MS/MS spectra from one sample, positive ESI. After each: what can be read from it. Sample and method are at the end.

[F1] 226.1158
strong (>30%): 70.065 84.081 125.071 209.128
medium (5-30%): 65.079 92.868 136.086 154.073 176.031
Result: C8H17N3NaO3+; most likely C8H17N3O3 as [M+Na]+. No structure assigned. Likely class: Carboxylic acids and derivatives. This ion alone may not settle the call. The spectrum may be mixed. Eluted at 15.1 min. Collision energy 50.
Peak assignments: 70.065 C4H8N+ (loss of C4H9N2NaO3); 84.081 C5H10N+ (loss of C3H7N2NaO3); 125.071 C6H9N2O+ (loss of C2H8NNaO2); 136.086 C7H10N3+ (loss of CH7NaO3); 154.073 C7H10N2O2+•

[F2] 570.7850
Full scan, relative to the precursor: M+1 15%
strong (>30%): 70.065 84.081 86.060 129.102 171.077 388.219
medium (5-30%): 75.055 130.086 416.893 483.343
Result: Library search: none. No confident formula. Fragments with one fitting formula: 171.077 C7H11N2O3+, 130.086 C6H12NO2+, 129.102 C6H13N2O+, 86.060 C4H8NO+, 84.081 C5H10N+, 75.055 C2H7N2O+, 70.065 C4H8N+. Possible markers: 84.081 (lysine or pipecolate immonium), 70.065 (proline immonium). Eluted at 14.4 min. Collision energy 50.

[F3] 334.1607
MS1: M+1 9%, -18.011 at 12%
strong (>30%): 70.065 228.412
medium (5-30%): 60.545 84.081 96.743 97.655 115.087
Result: C13H24N3O7+; most likely C13H23N3O7 as [M+H]+. No structure assigned. Some main peaks are unassigned, so the spectrum may be mixed. Eluted at 14.2 min. Collision energy 50.

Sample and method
Sample origin: Escherichia coli
MS platform: Thermo Orbitrap Exploris 240
Treatment: untreated growth control
Strain: clinical isolate
Material: culture supernatant
Time: 2 h
This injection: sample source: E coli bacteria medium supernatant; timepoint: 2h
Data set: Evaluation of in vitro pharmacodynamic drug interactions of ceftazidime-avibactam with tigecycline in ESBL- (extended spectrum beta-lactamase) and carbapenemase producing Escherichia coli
